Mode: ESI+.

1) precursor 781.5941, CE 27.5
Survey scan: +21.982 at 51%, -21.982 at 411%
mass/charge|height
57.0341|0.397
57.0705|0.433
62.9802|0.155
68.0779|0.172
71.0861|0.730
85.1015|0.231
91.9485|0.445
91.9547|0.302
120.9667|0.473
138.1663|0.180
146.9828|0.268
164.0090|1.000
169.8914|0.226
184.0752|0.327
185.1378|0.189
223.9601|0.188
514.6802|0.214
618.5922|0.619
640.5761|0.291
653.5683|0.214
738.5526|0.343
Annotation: Best ion formula, uncertain: C43H84NNaO7P+. What was isolated is the M+1 isotope of that ion. Eluted at 15.4 min.

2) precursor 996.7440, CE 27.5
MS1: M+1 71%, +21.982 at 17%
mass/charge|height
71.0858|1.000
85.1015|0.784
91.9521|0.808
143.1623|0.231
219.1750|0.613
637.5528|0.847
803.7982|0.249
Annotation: Low-mass fragments fit 85.1015 C6H13+, 71.0858 C5H11+. Eluted at 15.5 min.

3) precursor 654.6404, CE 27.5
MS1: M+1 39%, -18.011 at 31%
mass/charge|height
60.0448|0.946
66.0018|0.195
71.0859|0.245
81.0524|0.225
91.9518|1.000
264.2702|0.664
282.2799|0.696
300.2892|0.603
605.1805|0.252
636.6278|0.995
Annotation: Ion formula C41H84NO4+; adduct and structure open. Likely class: Sphingolipids. Eluted at 15.6 min.
Assigned peaks: 60.0448 C2H6NO+; 71.0859 C5H11+; 264.2702 C18H34N+; 282.2799 C18H36NO+; 300.2892 C18H38NO2+; 636.6278 C41H82NO3+ (loss of H2O)

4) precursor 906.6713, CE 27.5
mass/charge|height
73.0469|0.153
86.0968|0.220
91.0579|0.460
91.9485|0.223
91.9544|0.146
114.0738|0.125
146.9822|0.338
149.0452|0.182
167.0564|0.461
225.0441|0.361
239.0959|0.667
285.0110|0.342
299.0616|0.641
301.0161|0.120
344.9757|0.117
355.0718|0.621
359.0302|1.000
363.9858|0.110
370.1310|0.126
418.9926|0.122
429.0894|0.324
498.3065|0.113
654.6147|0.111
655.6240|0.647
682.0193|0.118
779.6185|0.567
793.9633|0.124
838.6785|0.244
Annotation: Reads as siloxane background ion. The spectrum may be mixed. Eluted at 15.6 min.

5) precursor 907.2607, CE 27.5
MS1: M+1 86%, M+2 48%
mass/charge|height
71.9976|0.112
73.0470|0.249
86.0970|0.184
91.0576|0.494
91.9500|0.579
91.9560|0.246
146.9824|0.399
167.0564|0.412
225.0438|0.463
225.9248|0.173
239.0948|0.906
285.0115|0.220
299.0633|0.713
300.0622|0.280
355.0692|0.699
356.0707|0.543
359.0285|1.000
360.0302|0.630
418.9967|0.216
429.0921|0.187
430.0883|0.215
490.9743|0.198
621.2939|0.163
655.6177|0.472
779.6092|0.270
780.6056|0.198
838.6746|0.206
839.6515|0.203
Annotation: Reads as siloxane background ion. Eluted at 15.6 min.

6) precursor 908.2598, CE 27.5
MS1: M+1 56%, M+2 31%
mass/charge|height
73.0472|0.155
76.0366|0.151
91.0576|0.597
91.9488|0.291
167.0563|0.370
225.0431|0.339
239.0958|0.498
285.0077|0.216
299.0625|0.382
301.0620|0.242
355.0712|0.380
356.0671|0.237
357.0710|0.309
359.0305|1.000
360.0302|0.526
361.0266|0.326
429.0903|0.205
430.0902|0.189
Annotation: Reads as siloxane background ion. Eluted at 15.6 min.

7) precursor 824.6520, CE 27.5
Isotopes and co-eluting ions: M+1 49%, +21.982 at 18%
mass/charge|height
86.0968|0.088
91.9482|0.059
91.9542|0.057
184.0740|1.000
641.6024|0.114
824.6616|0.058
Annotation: Probably PC O-40:4, C48H90NO7P, as [M+H]+. Eluted at 15.6 min.
Assigned peaks: 86.0968 C5H12N+; 184.0740 C5H15NO4P+; 824.6616 precursor

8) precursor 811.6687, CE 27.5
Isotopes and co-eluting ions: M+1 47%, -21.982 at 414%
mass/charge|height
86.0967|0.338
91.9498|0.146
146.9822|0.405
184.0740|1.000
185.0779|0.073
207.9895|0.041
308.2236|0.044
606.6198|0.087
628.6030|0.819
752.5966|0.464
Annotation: Best ion formula, uncertain: C45H93N2NaO6P+. Another ion of the same compound would help confirm this. Eluted at 15.8 min.
Assigned peaks: 86.0967 C5H12N+; 146.9822 C2H5NaO4P+; 308.2236 C18H30NO3+; 606.6198 C40H80NO2+; 752.5966 C42H84NNaO6P+ (loss of C3H9N)

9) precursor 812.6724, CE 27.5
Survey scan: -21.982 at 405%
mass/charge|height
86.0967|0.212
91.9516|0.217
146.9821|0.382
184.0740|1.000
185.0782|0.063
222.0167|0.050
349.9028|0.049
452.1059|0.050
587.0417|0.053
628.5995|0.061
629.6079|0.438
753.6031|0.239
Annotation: Neutral losses: C3H9N to 753.6031. Low-mass fragments fit 86.0967 C5H12N+. Eluted at 15.8 min.

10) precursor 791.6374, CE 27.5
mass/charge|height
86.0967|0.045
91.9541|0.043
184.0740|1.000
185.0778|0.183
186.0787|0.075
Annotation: Ion formula C44H89NO8P+; adduct and structure open. Likely class: Glycerophospholipids. What was isolated is the M+1 isotope of that ion. The spectrum may be mixed. Eluted at 15.8 min.

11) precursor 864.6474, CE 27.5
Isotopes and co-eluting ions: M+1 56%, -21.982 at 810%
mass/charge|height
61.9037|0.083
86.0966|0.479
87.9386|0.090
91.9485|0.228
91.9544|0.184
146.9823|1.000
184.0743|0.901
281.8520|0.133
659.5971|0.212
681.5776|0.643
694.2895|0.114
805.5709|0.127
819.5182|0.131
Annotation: Best ion formula, uncertain: C48H92NNaO8P+. Likely class: Glycerophospholipids. Eluted at 15.8 min.
Assigned peaks: 86.0966 C5H12N+; 146.9823 C2H5NaO4P+; 805.5709 C45H83NaO8P+ (loss of C3H9N)

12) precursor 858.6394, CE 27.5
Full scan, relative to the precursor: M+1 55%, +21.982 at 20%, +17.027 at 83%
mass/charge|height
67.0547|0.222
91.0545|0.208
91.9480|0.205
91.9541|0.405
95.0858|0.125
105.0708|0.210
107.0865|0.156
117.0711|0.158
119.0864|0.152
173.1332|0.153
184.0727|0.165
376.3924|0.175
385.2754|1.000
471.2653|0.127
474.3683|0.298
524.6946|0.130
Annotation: Best ion formula, uncertain: C51H89NO7P+. Likely class: Glycerophospholipids. Eluted at 15.9 min.
Assigned peaks: 67.0547 C5H7+; 91.0545 C7H7+; 95.0858 C7H11+; 105.0708 C8H9+; 107.0865 C8H11+; 117.0711 C9H9+; 119.0864 C9H11+; 173.1332 C13H17+; 184.0727 C5H15NO4P+; 376.3924 C26H50N+; 471.2653 C28H40O4P+

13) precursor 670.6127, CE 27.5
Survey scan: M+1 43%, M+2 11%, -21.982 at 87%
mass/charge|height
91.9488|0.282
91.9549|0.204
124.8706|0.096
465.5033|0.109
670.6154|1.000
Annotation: Best ion formula, uncertain: C42H81NNaO3+. Another ion of the same compound would help confirm this. Eluted at 15.9 min.

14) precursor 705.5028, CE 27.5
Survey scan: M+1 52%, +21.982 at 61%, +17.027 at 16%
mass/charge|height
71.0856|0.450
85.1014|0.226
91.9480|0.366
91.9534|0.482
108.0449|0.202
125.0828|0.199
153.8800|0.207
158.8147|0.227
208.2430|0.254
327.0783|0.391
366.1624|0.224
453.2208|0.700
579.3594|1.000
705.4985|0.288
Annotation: Low-mass fragments fit 85.1014 C6H13+, 71.0856 C5H11+. Eluted at 15.9 min.

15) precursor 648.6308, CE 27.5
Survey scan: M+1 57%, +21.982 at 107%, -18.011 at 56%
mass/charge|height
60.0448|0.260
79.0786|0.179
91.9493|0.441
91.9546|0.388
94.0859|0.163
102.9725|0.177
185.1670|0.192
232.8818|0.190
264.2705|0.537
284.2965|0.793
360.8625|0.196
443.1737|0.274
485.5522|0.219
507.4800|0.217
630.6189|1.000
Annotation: C42H82NO3+; most likely C42H83NO4 as [M+H-H2O]+. No structure assigned. Eluted at 15.9 min.
Assigned peaks: 60.0448 C2H6NO+; 264.2705 C18H34N+; 284.2965 C18H38NO+; 507.4800 C33H63O3+; 630.6189 C42H80NO2+ (loss of H2O)

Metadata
Sample origin: Mus musculus
Acquired on: Thermo Q Exactive Orbitrap
This injection: material: blood plasma; medium: control diet; treatment: dimethyl fumarate; chromatography: Reversed phase; Thermo Acclaim C30 (150 x 2.1mm,3um); diet: ctrl; sample source: Plasma
Study: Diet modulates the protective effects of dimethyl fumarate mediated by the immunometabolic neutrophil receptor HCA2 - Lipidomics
